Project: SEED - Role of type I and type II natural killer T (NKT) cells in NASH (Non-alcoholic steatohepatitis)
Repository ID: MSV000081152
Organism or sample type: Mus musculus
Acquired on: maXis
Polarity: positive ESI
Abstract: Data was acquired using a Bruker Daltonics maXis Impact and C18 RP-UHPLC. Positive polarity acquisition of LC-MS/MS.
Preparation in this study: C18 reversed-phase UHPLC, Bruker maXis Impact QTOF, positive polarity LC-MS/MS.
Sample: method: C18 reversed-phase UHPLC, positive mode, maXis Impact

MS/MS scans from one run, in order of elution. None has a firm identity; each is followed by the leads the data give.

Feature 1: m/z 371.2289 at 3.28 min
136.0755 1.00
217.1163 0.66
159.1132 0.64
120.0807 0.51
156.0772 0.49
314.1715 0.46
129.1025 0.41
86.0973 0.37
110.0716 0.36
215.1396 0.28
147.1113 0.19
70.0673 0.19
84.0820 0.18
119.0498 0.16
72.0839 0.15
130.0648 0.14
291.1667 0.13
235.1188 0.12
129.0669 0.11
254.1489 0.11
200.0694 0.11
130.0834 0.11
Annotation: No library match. No formula scored well. Small ions: 159.1132 C7H15N2O2+, 136.0755 C8H10NO+, 130.0648 C9H8N+, 129.1025 C6H13N2O+, 120.0807 C8H10N+, 110.0716 C5H8N3+. Possible markers: 136.0755 (tyrosine immonium), 120.0807 (phenylalanine immonium), 110.0716 (histidine immonium).

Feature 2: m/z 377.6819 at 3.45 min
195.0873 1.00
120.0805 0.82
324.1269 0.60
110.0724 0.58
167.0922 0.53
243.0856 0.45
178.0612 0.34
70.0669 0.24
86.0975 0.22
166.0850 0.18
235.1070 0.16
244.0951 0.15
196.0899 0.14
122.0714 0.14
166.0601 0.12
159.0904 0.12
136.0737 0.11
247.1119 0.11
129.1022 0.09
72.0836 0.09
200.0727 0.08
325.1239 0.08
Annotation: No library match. No formula scored well. Small ions: 129.1022 C6H13N2O+, 122.0714 C6H8N3+, 120.0805 C8H10N+. Possible markers: 120.0805 (phenylalanine immonium).

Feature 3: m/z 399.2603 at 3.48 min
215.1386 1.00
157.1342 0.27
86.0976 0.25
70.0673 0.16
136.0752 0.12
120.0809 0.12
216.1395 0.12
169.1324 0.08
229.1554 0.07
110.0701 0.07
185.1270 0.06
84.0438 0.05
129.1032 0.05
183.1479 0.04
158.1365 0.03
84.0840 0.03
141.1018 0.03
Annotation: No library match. No formula scored well. Small ions: 136.0752 C8H10NO+, 120.0809 C8H10N+.

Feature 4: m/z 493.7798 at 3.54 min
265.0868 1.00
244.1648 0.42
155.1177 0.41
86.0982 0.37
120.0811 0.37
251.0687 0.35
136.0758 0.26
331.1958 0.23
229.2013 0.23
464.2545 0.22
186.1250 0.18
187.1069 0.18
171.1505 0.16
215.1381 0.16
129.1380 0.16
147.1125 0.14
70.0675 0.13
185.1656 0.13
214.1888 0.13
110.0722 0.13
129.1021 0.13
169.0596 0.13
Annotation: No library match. No formula scored well. Small ions: 155.1177 C8H15N2O+, 147.1125 C6H15N2O2+, 136.0758 C8H10NO+, 129.1380 C7H17N2+, 129.1021 C6H13N2O+, 120.0811 C8H10N+. Possible markers: 136.0758 (tyrosine immonium), 120.0811 (phenylalanine immonium).

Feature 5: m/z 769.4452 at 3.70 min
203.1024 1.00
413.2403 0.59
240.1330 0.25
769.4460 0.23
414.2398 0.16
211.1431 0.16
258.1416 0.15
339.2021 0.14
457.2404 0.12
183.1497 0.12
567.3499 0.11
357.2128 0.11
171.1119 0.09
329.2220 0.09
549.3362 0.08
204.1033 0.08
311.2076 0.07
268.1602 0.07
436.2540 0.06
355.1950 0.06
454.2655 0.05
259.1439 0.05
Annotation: Ion formula probably C35H61N8O11+. Estimated probability 0.69.
Peak formulas, by exact mass: 171.1119 = C8H15N2O2+ | 183.1497 = C10H19N2O+ | 203.1024 = C8H15N2O4+ | 211.1431 = C11H19N2O2+ | 240.1330 = C9H16N6O2+• | 258.1416 = C6H20N5O6+ | 311.2076 = C15H27N4O3+ | 329.2220 = C20H29N2O2+ | 355.1950 = C15H31O9+ | 769.4460 = precursor

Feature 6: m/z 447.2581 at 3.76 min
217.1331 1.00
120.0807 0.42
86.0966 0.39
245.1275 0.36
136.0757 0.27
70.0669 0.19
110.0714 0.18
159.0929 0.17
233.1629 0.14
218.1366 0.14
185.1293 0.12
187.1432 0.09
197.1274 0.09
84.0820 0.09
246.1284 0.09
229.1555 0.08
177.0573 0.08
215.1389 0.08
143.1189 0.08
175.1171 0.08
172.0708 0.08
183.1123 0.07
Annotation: Likely formula C23H34N4O5 ([M+H]+, ion C23H35N4O5+). Likely class: Polypeptides. Estimated probability 0.89.
Peak formulas, by exact mass: 86.0966 = C5H12N+ | 110.0714 = C5H8N3+ | 120.0807 = C8H10N+ | 136.0757 = C8H10NO+ | 172.0708 = C6H10N3O3+ | 183.1123 = C9H15N2O2+ | 187.1432 = C9H19N2O2+ | 197.1274 = C10H17N2O2+ | 215.1389 = C10H19N2O3+ | 217.1331 = C13H17N2O+ | 245.1275 = C14H17N2O2+
Ranked candidates for C23H34N4O5 [M+H]+: CC(C)CC(NC(=O)C(Cc1ccccc1)NC(=O)C1CCCN1)C(=O)NC(C)C(=O)O (in silico): 0.09 | CCC(C)C(NC(=O)C(Cc1ccccc1)NC(=O)C1CCCN1)C(=O)NC(C)C(=O)O (in silico): 0.05 | other: 0.86

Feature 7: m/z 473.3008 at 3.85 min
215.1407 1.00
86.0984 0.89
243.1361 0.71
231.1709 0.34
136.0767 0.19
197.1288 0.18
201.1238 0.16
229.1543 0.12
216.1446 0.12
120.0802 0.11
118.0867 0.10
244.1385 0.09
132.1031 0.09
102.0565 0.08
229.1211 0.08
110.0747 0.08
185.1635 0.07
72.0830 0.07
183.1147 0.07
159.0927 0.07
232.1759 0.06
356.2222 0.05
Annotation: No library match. No formula scored well. Small ions: 120.0802 C8H10N+, 118.0867 C5H12NO2+.

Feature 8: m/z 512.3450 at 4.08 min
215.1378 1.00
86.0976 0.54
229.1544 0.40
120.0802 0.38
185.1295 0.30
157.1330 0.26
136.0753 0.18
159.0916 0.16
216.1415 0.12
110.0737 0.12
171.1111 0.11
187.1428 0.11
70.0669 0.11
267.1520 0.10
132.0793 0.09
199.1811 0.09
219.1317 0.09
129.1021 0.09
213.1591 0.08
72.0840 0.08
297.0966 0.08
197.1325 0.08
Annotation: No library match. No formula scored well. Small ions: 159.0916 C10H11N2+, 157.1330 C8H17N2O+, 136.0753 C8H10NO+, 129.1021 C6H13N2O+, 120.0802 C8H10N+. Possible markers: 159.0916 (tryptophan immonium), 136.0753 (tyrosine immonium), 120.0802 (phenylalanine immonium).

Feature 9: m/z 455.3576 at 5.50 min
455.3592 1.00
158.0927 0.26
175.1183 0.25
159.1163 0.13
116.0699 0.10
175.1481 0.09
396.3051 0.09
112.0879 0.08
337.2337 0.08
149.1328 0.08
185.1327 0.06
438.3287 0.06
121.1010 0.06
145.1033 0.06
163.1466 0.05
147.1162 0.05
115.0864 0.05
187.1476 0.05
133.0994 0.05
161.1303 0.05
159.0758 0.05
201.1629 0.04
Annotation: Likely formula C24H46N4O4 ([M+H]+, ion C24H47N4O4+). This scan alone may not settle the call. Estimated probability 0.78.
Peak formulas, by exact mass: 115.0864 = C5H11N2O+ | 116.0699 = C5H10NO2+ | 121.1010 = C9H13+ | 147.1162 = C11H15+ | 149.1328 = C11H17+ | 158.0927 = C6H12N3O2+ | 159.0758 = C6H11N2O3+ | 159.1163 = C12H15+ | 175.1183 = C6H15N4O2+ | 175.1481 = C13H19+ | 185.1327 = C14H17+ | 187.1476 = C14H19+ | 201.1629 = C15H21+ | 455.3592 = precursor

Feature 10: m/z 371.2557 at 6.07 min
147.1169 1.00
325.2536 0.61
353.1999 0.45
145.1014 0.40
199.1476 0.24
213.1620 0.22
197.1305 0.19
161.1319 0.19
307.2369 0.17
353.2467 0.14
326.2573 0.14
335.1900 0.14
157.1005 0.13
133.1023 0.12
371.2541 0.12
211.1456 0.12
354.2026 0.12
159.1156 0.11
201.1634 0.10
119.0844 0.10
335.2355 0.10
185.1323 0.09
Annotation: Ion formula C24H35O3+; adduct and structure open.

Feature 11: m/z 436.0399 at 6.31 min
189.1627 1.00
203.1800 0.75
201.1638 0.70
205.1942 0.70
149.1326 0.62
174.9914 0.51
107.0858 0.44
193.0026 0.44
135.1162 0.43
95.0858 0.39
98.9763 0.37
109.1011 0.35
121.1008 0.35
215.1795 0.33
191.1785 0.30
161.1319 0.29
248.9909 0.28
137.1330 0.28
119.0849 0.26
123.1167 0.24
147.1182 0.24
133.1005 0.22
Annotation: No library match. No formula scored well. Small ions: 161.1319 C12H17+, 149.1326 C11H17+, 135.1162 C10H15+, 133.1005 C10H13+, 123.1167 C9H15+, 121.1008 C9H13+, 119.0849 C9H11+, 109.1011 C8H13+, 107.0858 C8H11+, 95.0858 C7H11+.

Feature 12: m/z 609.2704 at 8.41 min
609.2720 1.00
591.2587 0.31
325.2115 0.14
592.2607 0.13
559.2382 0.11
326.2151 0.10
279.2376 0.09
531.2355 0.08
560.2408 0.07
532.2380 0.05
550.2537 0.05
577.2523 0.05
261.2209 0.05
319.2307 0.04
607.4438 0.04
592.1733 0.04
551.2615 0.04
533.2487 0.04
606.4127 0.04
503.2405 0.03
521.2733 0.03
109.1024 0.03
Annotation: Ion formula probably C35H37N4O6+.

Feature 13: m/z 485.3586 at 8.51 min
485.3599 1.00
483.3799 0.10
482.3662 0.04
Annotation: Ion formula probably C29H50NaO4+. This ion alone may not settle the call.

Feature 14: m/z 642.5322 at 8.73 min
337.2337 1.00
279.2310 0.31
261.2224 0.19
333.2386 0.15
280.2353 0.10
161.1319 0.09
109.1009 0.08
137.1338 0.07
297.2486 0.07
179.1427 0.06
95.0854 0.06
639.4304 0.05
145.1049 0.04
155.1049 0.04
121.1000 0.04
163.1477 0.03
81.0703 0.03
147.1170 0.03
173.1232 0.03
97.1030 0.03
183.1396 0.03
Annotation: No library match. No formula scored well. Small ions: 161.1319 C12H17+, 109.1009 C8H13+, 95.0854 C7H11+.
